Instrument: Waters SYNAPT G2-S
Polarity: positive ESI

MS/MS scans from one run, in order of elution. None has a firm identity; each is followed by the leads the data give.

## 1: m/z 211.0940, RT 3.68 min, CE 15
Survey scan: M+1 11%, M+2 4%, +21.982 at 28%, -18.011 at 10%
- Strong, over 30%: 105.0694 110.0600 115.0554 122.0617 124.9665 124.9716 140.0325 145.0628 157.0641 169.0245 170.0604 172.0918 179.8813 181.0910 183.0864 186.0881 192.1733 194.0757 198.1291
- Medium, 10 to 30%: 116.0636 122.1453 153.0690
Losses from the precursor: 3 H2O to 157.0641.

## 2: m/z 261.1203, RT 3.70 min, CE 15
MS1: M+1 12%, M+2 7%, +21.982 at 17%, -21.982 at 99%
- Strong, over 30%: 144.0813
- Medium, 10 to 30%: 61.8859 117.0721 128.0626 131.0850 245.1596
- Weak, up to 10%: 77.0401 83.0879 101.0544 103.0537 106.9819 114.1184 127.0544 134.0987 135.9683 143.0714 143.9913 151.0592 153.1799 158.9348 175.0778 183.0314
Likely formula C12H18N2O3 ([M+Na]+, ion C12H18N2NaO3+). Class: Carboxylic acids and derivatives. Another ion of the same compound would help confirm this. Estimated probability 0.89.
Peaks: 144.0813: C10H10N+ | 131.0850: C10H11+ | 128.0626: C10H8+• | 127.0544: C10H7+ | 103.0537: C8H7+

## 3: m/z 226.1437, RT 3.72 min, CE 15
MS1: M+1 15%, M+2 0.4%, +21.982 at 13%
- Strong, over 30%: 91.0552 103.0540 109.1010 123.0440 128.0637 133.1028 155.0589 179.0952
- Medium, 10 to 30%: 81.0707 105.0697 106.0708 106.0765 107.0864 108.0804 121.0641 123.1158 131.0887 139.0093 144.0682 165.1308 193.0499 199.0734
Best ion formula, uncertain: C12H20NO3+.
